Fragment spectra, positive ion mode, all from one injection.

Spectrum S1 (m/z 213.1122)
strong (>30%): 73.0652 [C4H9O+ (loss of C7H8O3)] 131.9299 139.0392 [C7H7O3+ (loss of C4H10O)] 141.0548 [C7H9O3+ (loss of C4H8O)] 148.9690 149.9406 213.1122 [precursor]
medium (5-30%): 81.0340 [C5H5O+ (loss of C6H12O3)] 88.0759 90.9034 97.0650 [C6H9O+ (loss of C5H8O3)] 109.0284 [C6H5O2+ (loss of C5H12O2)] 121.9578 124.0521 [C7H8O2+•] 129.0483 130.9585 140.0470 145.0430
What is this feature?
Composition C11H17O4+; not identified further. Retention time: 6.2 min.

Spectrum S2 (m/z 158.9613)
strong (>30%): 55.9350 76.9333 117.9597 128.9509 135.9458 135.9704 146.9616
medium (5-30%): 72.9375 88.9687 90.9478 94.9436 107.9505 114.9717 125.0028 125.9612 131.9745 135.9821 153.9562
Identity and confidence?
Reads as inorganic or metal-containing ion. Retention time: 6.8 min.

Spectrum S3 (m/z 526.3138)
strong (>30%): 88.0395 [C3H6NO2+] 106.0500 [C3H8NO3+] 155.0107 [C3H8O5P+] 341.3061 [C21H41O3+ (loss of C3H8NO6P)]
medium (5-30%): 57.0704 [C4H9+] 60.0449 [C2H6NO+] 71.0859 [C5H11+] 81.0702 [C6H9+] 85.1014 [C6H13+] 95.0858 [C7H11+] 98.9844 [H4O4P+] 104.1073 [C5H14NO+] 184.0744 [C5H15NO4P+] 342.3095 354.3004 [C21H40NO3+ (loss of C3H9O6P)] 421.2725 [C21H42O6P+ (loss of C3H7NO3)]
weak (<5%): 69.0702 [C5H9+] 83.0859 [C6H11+]
Identity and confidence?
A weak lead: LPS 18:0, C24H48NO9P, [M+H]+. Retention time: 6.9 min.

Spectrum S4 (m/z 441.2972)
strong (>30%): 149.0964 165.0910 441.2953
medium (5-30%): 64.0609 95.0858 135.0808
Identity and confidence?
Candidate ion formulas, none certain: C21H46O7P+ (90% of fragment height); C23H41N2O6+ (90% of fragment height). By mass alone: 149.0964 C10H13O+, 135.0808 C9H11O+, 95.0858 C7H11+. Retention time: 6.7 min.

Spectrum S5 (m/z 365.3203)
strong (>30%): 211.1483 [C16H19+ (loss of C11H22)] 283.2421 [C21H31+ (loss of C6H10)] 343.1575 365.3218 [precursor]
medium (5-30%): 83.0859 [C6H11+] 129.0702 [C10H9+] 155.0867 [C12H11+] 170.1091 171.1181 [C13H15+ (loss of C14H26)] 205.9517 252.1888 253.1924 297.2577 [C22H33+ (loss of C5H8)] 309.2564 323.1321 325.1473 342.1624 343.9616
What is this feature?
Tentatively alfacalcidol, C=C1C(=CC=C2CCCC3(C)C2CCC3C(C)CCCC(C)C)CC(O)CC1O or a related isomer (C27H44O2, [M+H-2H2O]+). Retention time: 6.4 min.
Possible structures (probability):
  alfacalcidol, C=C1C(=CC=C2CCCC3(C)C2CCC3C(C)CCCC(C)C)CC(O)CC1O as [M+H-2H2O]+ (0.14)
  Cc1ccccc1C1=CC(C2CCCCC2)(C(C)(C)C)CC(C(C)(C)C)=C1 as [M+H]+ (0.03)
  other (0.83)

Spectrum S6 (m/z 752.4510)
strong (>30%): 76.0219 [C2H6NS+] 162.0222 [C5H8NO3S+] 165.0911 [C10H13O2+] 179.0489 308.0913
medium (5-30%): 124.0732 144.0117 [C5H6NO2S+] 233.0589 [C8H13N2O4S+] 670.7645 671.3281 727.1816
weak (<5%): 124.9717 [CHO7+]
Annotation?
Likely formula C39H65N3O9S ([M+H]+, ion C39H66N3O9S+). Retention time: 6.3 min.

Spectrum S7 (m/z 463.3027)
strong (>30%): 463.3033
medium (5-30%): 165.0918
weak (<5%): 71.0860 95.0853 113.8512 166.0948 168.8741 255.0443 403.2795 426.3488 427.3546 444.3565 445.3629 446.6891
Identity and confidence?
Composition C25H44NaO6+; not identified further. This ion alone may not settle the call. Retention time: 7.0 min.

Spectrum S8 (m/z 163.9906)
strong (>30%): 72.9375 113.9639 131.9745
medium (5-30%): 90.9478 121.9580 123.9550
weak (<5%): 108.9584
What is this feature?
Reads as inorganic or metal-containing ion. Retention time: 6.4 min.

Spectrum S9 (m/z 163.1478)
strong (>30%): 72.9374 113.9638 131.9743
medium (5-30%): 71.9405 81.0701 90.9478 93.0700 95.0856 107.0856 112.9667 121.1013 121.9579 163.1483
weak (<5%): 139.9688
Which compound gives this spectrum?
Composition C12H19+; not identified further. May be an in-source fragment. Much of the strong signal is not assigned to this ion. Retention time: 6.7 min.

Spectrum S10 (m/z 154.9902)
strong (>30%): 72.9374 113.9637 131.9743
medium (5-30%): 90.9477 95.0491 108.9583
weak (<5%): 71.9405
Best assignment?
Reads as inorganic or metal-containing ion. Retention time: 6.7 min.

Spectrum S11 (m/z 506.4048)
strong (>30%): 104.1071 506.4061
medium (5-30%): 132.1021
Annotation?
Candidate ion formulas, none certain: C27H56NO7+ (80% of fragment height). By mass alone: 132.1021 C6H14NO2+, 104.1071 C5H14NO+. Retention time: 6.5 min.

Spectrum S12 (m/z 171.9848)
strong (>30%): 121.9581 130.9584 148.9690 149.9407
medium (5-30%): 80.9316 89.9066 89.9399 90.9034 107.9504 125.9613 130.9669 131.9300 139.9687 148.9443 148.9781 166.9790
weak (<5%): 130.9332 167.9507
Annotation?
Reads as inorganic or metal-containing ion. Retention time: 6.8 min.

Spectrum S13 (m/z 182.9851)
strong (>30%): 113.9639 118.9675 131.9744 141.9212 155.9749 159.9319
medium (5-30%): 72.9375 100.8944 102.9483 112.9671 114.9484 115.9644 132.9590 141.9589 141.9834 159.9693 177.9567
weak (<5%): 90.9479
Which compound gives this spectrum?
Reads as inorganic or metal-containing ion. Retention time: 6.9 min.

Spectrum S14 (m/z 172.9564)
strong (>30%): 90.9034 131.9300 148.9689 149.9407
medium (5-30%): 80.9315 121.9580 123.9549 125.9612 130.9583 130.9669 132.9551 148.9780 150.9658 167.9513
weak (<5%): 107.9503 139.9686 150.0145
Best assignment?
Reads as inorganic or metal-containing ion. Retention time: 6.4 min.

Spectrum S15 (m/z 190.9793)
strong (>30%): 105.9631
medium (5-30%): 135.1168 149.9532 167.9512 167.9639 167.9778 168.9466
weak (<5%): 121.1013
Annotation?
Reads as inorganic or metal-containing ion. Retention time: 6.4 min.

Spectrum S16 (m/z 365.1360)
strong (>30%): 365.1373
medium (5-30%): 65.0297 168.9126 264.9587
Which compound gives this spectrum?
Composition C20H22NaO5+; not identified further. This ion alone may not settle the call. Retention time: 6.5 min.

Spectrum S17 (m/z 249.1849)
strong (>30%): 193.1227 [C12H17O2+ (*c1cc(C(C)=O)cc(C(C)(C)C)c1O)] 249.1853 [precursor]
medium (5-30%): 57.0705 [C4H9+ (*C(C)(C)C)] 84.9598 137.0600 [C8H9O2+ (loss of C8H16)] 203.9386 208.9440 226.9553
weak (<5%): 226.9236
What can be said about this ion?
[M+H]+ of C16H24O2, probably 3',5'-Bis(tert-butyl)-4'-hydroxyacetophenone, CC(=O)c1cc(C(C)(C)C)c(O)c(C(C)(C)C)c1. Retention time: 6.3 min.
Possible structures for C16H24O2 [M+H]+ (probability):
  3',5'-Bis(tert-butyl)-4'-hydroxyacetophenone, CC(=O)c1cc(C(C)(C)C)c(O)c(C(C)(C)C)c1 (0.70)
  other (0.30)

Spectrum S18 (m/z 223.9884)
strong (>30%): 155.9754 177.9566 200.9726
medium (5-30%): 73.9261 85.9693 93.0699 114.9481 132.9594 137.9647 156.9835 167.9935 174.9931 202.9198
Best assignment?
Reads as inorganic or metal-containing ion. Retention time: 6.8 min.

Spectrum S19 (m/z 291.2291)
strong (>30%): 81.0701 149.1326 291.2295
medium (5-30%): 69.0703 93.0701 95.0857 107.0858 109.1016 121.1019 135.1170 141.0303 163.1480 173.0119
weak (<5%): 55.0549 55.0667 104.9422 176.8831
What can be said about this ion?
By mass alone: 109.1016 C8H13+, 95.0857 C7H11+, 81.0701 C6H9+, 69.0703 C5H9+, 55.0549 C4H7+. Retention time: 6.6 min.

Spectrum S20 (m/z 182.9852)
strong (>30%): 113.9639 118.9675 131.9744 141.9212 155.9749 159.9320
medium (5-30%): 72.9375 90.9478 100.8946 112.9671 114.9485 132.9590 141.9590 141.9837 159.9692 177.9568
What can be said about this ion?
Reads as inorganic or metal-containing ion. Retention time: 6.4 min.

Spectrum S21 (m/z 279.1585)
strong (>30%): 67.0546 [C5H7+] 81.0702 [C6H9+ (loss of C10H14O4)] 95.0857 [C7H11+ (loss of C9H12O4)] 109.1012 [C8H13+ (loss of C8H10O4)] 149.0236 [C8H5O3+ (loss of C8H18O)]
medium (5-30%): 56.9652 57.0703 [C4H9+] 69.0703 [C5H9+] 71.0859 [C5H11+] 84.9600 99.0806 [C6H11O+ (loss of C10H12O3)] 107.0855 [C8H11+ (loss of C8H12O4)] 121.1013 [C9H13+ (loss of C7H10O4)] 123.1168 [C9H15+ (loss of C7H8O4)] 135.1165 [C10H15+ (loss of C6H8O4)] 257.1424 261.2212 275.1530
What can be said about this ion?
Tentatively Dibutyl phthalate, CCCCOC(=O)c1ccccc1C(=O)OCCCC or a related isomer (C16H22O4, [M+H]+). Likely class: Benzene and substituted derivatives. Retention time: 6.8 min.
Possible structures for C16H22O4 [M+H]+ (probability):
  Dibutyl phthalate, CCCCOC(=O)c1ccccc1C(=O)OCCCC (0.63)
  Diisobutyl phthalate, CC(C)COC(=O)c1ccccc1C(=O)OCC(C)C (0.06)
  other (0.31)

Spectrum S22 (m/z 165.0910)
strong (>30%): 137.0963 [C9H13O+ (loss of CO)] 165.0913 [precursor]
medium (5-30%): 67.0547 [C5H7+ (loss of C5H6O2)] 109.1014 [C8H13+ (loss of C2O2)] 113.9639 115.9642 119.0857 [C9H11+ (loss of CH2O2)] 133.9749
weak (<5%): 72.9375 81.0701 [C6H9+ (loss of C4H4O2)] 95.0858 [C7H11+ (loss of C3H2O2)] 116.9720 122.0728 [C8H10O+•] 123.9550 124.0870 131.9745 138.0997 142.9671
Which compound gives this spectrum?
Tentatively Duroquinone, CC1=C(C)C(=O)C(C)=C(C)C1=O or a related isomer (C10H12O2, [M+H]+). Retention time: 6.9 min.
Possible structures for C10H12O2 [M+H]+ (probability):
  Duroquinone, CC1=C(C)C(=O)C(C)=C(C)C1=O (0.16)
  CC1=C2CCC(C)C=C2OC1=O (0.06)
  other (0.78)

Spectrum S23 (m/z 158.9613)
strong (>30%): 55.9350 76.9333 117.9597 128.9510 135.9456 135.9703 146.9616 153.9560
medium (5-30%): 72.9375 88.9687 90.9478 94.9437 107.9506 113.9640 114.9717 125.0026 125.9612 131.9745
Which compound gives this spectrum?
Reads as inorganic or metal-containing ion. Retention time: 6.2 min.

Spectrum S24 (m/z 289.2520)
strong (>30%): 81.0703 [C6H9+] 95.0856 [C7H11+ (loss of C13H22O)] 109.1015 [C8H13+ (loss of C12H20O)] 171.0143 271.2416 [C20H31+ (loss of H2O)] 289.2520 [precursor]
medium (5-30%): 69.0702 [C5H9+] 107.0856 [C8H11+ (loss of C12H22O)] 121.1013 [C9H13+ (loss of C11H20O)] 123.1168 [C9H15+ (loss of C11H18O)] 133.1017 [C10H13+ (loss of C10H20O)] 135.1168 [C10H15+ (loss of C10H18O)] 147.1172 [C11H15+ (loss of C9H18O)] 149.1328 [C11H17+ (loss of C9H16O)] 161.1328 [C12H17+ (loss of C8H16O)] 163.1484 [C12H19+ (loss of C8H14O)] 175.1486 [C13H19+ (loss of C7H14O)] 215.1800 [C16H23+ (loss of C4H10O)]
Identity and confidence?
Composition C20H33O+; not identified further. Retention time: 6.5 min.

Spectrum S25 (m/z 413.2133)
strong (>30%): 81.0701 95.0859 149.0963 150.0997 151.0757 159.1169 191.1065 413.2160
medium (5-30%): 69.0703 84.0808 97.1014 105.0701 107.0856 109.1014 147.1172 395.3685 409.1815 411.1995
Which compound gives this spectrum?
Candidate ion formulas, none certain: C16H33N2O10+ (88% of fragment height). By mass alone: 159.1169 C12H15+, 149.0963 C10H13O+, 147.1172 C11H15+, 109.1014 C8H13+, 107.0856 C8H11+, 105.0701 C8H9+, 97.1014 C7H13+, 95.0859 C7H11+, 84.0808 C5H10N+, 81.0701 C6H9+, 69.0703 C5H9+. Retention time: 6.7 min.

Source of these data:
Source: Homo sapiens
MS platform: Q Exactive
Run details: material: feces; method: C18 RP-UHPLC Q Exactive positive
Title: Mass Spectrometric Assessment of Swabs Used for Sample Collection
